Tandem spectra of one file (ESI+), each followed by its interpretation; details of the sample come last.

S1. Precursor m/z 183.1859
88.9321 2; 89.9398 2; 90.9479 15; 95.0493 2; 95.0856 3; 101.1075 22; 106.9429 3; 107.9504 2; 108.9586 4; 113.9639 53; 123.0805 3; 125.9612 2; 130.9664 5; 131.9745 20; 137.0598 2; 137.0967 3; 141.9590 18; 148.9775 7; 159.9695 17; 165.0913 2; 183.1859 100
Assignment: Tentative composition C11H23N2+. A better scan would help confirm this. tR 4.3 min.

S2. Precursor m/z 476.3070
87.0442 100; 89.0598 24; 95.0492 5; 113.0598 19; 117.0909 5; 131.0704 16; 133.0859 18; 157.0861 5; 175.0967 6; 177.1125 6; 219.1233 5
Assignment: [M+NH4]+ of C20H42O11, probably decaethylene glycol, OCCOCCOCCOCCOCCOCCOCCOCCOCCOCCO. (p = 0.73). tR 4.7 min.
Structure candidates for C20H42O11 [M+NH4]+, most likely first: decaethylene glycol, OCCOCCOCCOCCOCCOCCOCCOCCOCCOCCO (73%) | COC(COCCOCCOCCOCCOCCOCCOCCOCCO)OC (3%) | none of these (24%)
Peak assignments: 87.0442 C4H7O2+ | 89.0598 C4H9O2+ from *CCOCCO | 95.0492 C6H7O+ | 113.0598 C6H9O2+ | 117.0909 C6H13O2+ | 131.0704 C6H11O3+ | 133.0859 C6H13O3+ from *CCOCCOCCO | 157.0861 C8H13O3+ | 175.0967 C8H15O4+ | 177.1125 C8H17O4+ from *CCOCCOCCOCCO | 219.1233 C10H19O5+

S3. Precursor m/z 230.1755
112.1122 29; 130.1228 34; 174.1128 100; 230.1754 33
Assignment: [M+H]+ of C12H23NO3, probably Icaridin, CCC(C)OC(=O)N1CCCCC1CCO. (p = 0.81). tR 4.6 min.
Structure candidates for C12H23NO3 [M+H]+, most likely first: Icaridin, CCC(C)OC(=O)N1CCCCC1CCO (81%) | none of these (19%)
Peak assignments: 112.1122 C7H14N+ | 130.1228 C7H16NO+ from *N1CCCCC1CCO | 174.1128 C8H16NO3+ from *OC(=O)N1CCCCC1CCO | 230.1754 C12H24NO3+ (precursor)

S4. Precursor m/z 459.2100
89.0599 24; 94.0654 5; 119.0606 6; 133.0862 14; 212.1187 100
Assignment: Formula candidates: C20H35N4O4S2+, score 0.13. By mass alone: 133.0862 C6H13O3+, 119.0606 C7H7N2+, 89.0599 C4H9O2+. tR 4.0 min.

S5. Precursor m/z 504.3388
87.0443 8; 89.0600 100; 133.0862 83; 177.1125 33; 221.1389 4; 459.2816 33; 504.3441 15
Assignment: [M+NH4]+ of C22H46O11; best candidate, uncertain: CCOCCOCCOCCOCCOCCOCCOCCOCCOCCOCCO. (p = 0.64). tR 4.0 min.
Structure candidates for C22H46O11 [M+NH4]+, most likely first: CCOCCOCCOCCOCCOCCOCCOCCOCCOCCOCCO (64%) | OCCOCCOCCOCCOCCCCOCCOCCOCCOCCOCCO (3%) | none of these (33%)
Peak assignments: 87.0443 C4H7O2+ | 89.0600 C4H9O2+ | 133.0862 C6H13O3+ | 177.1125 C8H17O4+ | 459.2816 C20H43O11+ | 504.3441 C22H50NO11+ (precursor)

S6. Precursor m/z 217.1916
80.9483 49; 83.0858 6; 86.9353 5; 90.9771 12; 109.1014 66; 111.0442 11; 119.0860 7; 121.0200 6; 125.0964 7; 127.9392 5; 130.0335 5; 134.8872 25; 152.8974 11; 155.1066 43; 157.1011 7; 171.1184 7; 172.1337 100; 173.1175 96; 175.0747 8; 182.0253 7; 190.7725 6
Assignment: Possibly a dimer of the ion at 109.1014. Precursor loses C2H7N to 172.1337. By mass alone: 172.1337 C9H18NO2+, 109.1014 C8H13+, 83.0858 C6H11+. tR 4.1 min.

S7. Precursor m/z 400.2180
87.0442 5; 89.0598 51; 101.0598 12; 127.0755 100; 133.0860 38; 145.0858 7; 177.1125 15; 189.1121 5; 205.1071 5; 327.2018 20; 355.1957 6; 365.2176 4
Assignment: Tentative composition C16H34NO10+. A better scan would help confirm this. (p = 0.68). tR 4.8 min.
Peak assignments: 87.0442 C4H7O2+ | 89.0598 C4H9O2+ | 101.0598 C5H9O2+ | 127.0755 C7H11O2+ | 133.0860 C6H13O3+ | 145.0858 C7H13O3+ | 177.1125 C8H17O4+ | 189.1121 C9H17O4+ | 205.1071 C9H17O5+ | 327.2018 C14H31O8+ | 355.1957 C15H31O9+

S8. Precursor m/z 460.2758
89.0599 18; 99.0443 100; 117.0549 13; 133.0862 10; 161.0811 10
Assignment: Ion C19H42NO11+, likely [M+NH4]+ of C19H38O11; structure open. (p = 0.89). tR 4.1 min.
Structure candidates for C19H38O11 [M+NH4]+, most likely first: O=C(O)CCOCCOCCOCCOCCOCCOCCOCCOCCO (30%) | O=C(CCOCCOCCOCCOCCOCCOCCOCCO)OCCO (in silico) (8%) | none of these (62%)
Peak assignments: 89.0599 C4H9O2+ | 99.0443 C5H7O2+ | 117.0549 C5H9O3+ | 133.0862 C6H13O3+ | 161.0811 C7H13O4+

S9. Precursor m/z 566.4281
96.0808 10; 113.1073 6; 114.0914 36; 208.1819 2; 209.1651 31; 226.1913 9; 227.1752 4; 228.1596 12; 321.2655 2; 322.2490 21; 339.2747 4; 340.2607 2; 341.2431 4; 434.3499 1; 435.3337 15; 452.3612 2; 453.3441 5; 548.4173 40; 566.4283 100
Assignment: [M+H]+ of C30H55N5O5; best candidate, uncertain: O=C1CCCCCNC(=O)CCCCCNC(=O)CCCCCNC(=O)CCCCCNC(=O)CCCCCN1. (p = 0.58). tR 4.8 min.
Structure candidates for C30H55N5O5 [M+H]+, most likely first: O=C1CCCCCNC(=O)CCCCCNC(=O)CCCCCNC(=O)CCCCCNC(=O)CCCCCN1 (58%) | none of these (42%)
Peak assignments: 96.0808 C6H10N+ | 113.1073 C6H13N2+ | 114.0914 C6H12NO+ | 208.1819 C12H22N3+ | 209.1651 C12H21N2O+ | 226.1913 C12H24N3O+ | 227.1752 C12H23N2O2+ | 228.1596 C12H22NO3+ | 322.2490 C18H32N3O2+ | 339.2747 C18H35N4O2+ | 340.2607 C18H34N3O3+ | 341.2431 C18H33N2O4+ | 435.3337 C24H43N4O3+ | 452.3612 C24H46N5O3+ | 453.3441 C24H45N4O4+ | 548.4173 C30H54N5O4+ | 566.4283 C30H56N5O5+ (precursor)

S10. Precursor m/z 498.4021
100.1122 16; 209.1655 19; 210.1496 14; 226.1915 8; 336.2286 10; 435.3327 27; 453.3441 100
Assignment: Tentative composition C25H56NO8+. This spectrum alone may not be enough to confirm it. (p = 0.53). tR 4.7 min.
Structure candidates for C25H52O8 [M+NH4]+, most likely first: CCCCCCCCCCCOCCOCCOCCOCCOCCOCCOCCO (29%) | none of these (71%)
Peak assignments: 210.1496 C12H20NO2+ | 435.3327 C23H47O7+ | 453.3441 C23H49O8+

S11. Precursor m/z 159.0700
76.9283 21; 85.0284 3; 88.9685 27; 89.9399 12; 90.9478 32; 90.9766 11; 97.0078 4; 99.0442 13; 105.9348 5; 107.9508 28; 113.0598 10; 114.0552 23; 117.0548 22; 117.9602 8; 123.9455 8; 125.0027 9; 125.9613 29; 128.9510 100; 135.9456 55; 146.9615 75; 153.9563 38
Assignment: Reads as inorganic or metal-containing ion. A better scan would help confirm this. (p = 0.78). tR 4.6 min.

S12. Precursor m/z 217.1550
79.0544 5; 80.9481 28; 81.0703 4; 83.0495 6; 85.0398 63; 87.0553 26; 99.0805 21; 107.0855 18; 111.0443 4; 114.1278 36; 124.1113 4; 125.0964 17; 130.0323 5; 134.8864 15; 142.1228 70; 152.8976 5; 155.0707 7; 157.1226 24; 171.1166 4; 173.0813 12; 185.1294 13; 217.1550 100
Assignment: Tentative composition C10H21N2O3+. (p = 0.79). tR 4.7 min.
Peak assignments: 79.0544 C6H7+ | 81.0703 C6H9+ | 83.0495 C5H7O+ | 85.0398 C3H5N2O+ | 87.0553 C3H7N2O+ | 99.0805 C6H11O+ | 107.0855 C8H11+ | 111.0443 C6H7O2+ | 114.1278 C7H16N+ | 124.1113 C8H14N+ | 125.0964 C8H13O+ | 142.1228 C8H16NO+ | 157.1226 C9H17O2+ | 185.1294 C9H17N2O2+ | 217.1550 C10H21N2O3+ (precursor)

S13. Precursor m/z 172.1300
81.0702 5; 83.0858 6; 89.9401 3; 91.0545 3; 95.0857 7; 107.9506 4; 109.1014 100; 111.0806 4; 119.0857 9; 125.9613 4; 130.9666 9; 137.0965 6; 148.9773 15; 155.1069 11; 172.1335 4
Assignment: Unknown. tR 4.1 min.

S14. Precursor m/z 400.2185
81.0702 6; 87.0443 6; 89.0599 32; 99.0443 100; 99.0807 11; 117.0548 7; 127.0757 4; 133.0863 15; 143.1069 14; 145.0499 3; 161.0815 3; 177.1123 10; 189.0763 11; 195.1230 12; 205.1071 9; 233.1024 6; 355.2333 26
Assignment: Ion C16H34NO10+, likely [M+NH4]+ of C16H30O10; structure open. (p = 0.90). tR 4.4 min.
Structure candidates for C16H30O10 [M+NH4]+, most likely first: O=C(O)CCOCCOCCOCCOCCOCCOCCC(=O)O (14%) | none of these (86%)
Peak assignments: 81.0702 C6H9+ | 87.0443 C4H7O2+ | 89.0599 C4H9O2+ | 99.0443 C5H7O2+ | 99.0807 C6H11O+ | 117.0548 C5H9O3+ | 127.0757 C7H11O2+ | 133.0863 C6H13O3+ | 143.1069 C8H15O2+ | 177.1123 C8H17O4+ | 189.0763 C8H13O5+ | 195.1230 C8H19O5+ | 205.1071 C9H17O5+

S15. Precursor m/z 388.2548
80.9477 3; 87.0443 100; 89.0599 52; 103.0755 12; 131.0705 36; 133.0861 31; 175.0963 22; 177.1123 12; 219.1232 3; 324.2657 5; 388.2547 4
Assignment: [M+NH4]+ of C16H34O9; a weak lead is COC(COCCOCCOCCOCCOCCOCCO)OC or something close to it. Class: Organooxygen compounds. (p = 0.51). tR 4.2 min.
Structure candidates for C16H34O9 [M+NH4]+, most likely first: Octaethylene glycol, OCCOCCOCCOCCOCCOCCOCCOCCO (30%) | COC(COCCOCCOCCOCCOCCOCCO)OC (15%) | none of these (55%)
Peak assignments: 87.0443 C4H7O2+ | 89.0599 C4H9O2+ | 103.0755 C5H11O2+ | 131.0705 C6H11O3+ | 133.0861 C6H13O3+ | 175.0963 C8H15O4+ | 177.1123 C8H17O4+ | 388.2547 C16H38NO9+ (precursor)

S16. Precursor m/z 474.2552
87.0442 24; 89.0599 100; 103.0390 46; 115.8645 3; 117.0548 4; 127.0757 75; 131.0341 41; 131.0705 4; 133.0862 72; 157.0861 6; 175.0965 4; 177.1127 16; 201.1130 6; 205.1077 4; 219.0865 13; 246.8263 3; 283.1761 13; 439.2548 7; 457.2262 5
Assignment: Ion C19H40NO12+, likely [M+NH4]+ of C19H36O12; structure open. Class: Carboxylic acids and derivatives. A better scan would help confirm this. (p = 0.90). tR 4.6 min.
Structure candidates for C19H36O12 [M+NH4]+, most likely first: COC(=O)COCCOCCOCCOCCOCCOCCOCCOCC(=O)O (19%) | none of these (81%)
Peak assignments: 87.0442 C4H7O2+ | 89.0599 C4H9O2+ | 103.0390 C4H7O3+ | 117.0548 C5H9O3+ | 127.0757 C7H11O2+ | 131.0341 C5H7O4+ | 131.0705 C6H11O3+ | 133.0862 C6H13O3+ | 157.0861 C8H13O3+ | 175.0965 C8H15O4+ | 177.1127 C8H17O4+ | 201.1130 C10H17O4+ | 219.0865 C9H15O6+ | 283.1761 C12H27O7+

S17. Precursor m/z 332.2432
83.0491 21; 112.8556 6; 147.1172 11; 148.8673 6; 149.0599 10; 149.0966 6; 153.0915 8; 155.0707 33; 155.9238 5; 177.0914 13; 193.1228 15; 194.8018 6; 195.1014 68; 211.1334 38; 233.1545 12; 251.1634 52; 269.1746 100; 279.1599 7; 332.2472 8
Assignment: Ion C17H34NO5+, likely [M+NH4]+ of C17H30O5; structure open. (p = 0.78). tR 4.8 min.
Peak assignments: 83.0491 C5H7O+ | 147.1172 C11H15+ | 149.0599 C9H9O2+ | 149.0966 C10H13O+ | 153.0915 C9H13O2+ | 155.0707 C8H11O3+ | 177.0914 C11H13O2+ | 233.1545 C15H21O2+ | 269.1746 C15H25O4+ | 332.2472 C17H34NO5+ (precursor)

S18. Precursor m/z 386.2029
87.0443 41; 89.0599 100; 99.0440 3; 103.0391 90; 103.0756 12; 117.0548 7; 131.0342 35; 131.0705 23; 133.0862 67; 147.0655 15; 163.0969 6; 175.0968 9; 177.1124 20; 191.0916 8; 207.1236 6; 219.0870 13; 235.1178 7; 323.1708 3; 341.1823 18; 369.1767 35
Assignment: Tentative composition C15H32NO10+. (p = 0.67). tR 4.1 min.
Peak assignments: 87.0443 C4H7O2+ | 89.0599 C4H9O2+ | 103.0391 C4H7O3+ | 103.0756 C5H11O2+ | 117.0548 C5H9O3+ | 131.0342 C5H7O4+ | 131.0705 C6H11O3+ | 133.0862 C6H13O3+ | 147.0655 C6H11O4+ | 163.0969 C7H15O4+ | 175.0968 C8H15O4+ | 177.1124 C8H17O4+ | 191.0916 C8H15O5+ | 207.1236 C9H19O5+ | 235.1178 C10H19O6+ | 341.1823 C14H29O9+ | 369.1767 C15H29O10+

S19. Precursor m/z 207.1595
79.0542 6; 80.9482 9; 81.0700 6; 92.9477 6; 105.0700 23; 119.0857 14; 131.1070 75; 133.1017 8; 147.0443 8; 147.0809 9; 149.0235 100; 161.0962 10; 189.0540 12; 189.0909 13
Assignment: Ion C10H23O4+, likely [M+H]+ of C10H22O4; structure open. tR 4.5 min.

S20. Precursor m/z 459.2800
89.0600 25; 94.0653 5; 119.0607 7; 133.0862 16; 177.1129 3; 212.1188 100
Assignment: Ion formula C20H43O11+; adduct and structure open. tR 4.0 min.

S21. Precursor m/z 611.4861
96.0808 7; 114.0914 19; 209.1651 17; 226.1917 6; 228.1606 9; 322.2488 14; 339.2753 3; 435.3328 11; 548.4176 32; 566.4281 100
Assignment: Precursor loses C2H7N to 566.4281. By mass alone: 114.0914 C6H12NO+, 96.0808 C6H10N+. tR 4.8 min.

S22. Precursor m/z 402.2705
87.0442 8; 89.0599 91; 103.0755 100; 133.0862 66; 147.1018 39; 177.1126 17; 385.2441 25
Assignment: [M+NH4]+ of C17H36O9, probably COCCOCCOCCOCCOCCOCCOCCOCCO. (p = 0.77). tR 4.2 min.
Structure candidates for C17H36O9 [M+NH4]+, most likely first: COCCOCCOCCOCCOCCOCCOCCOCCO (77%) | none of these (23%)
Peak assignments: 87.0442 C4H7O2+ | 89.0599 C4H9O2+ | 103.0755 C5H11O2+ from *CCOCCOC | 133.0862 C6H13O3+ | 147.1018 C7H15O3+ from *CCOCCOCCOC | 177.1126 C8H17O4+ | 385.2441 C17H37O9+

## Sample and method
Source given for the study: environmental samples
MS platform: Q Exactive
Run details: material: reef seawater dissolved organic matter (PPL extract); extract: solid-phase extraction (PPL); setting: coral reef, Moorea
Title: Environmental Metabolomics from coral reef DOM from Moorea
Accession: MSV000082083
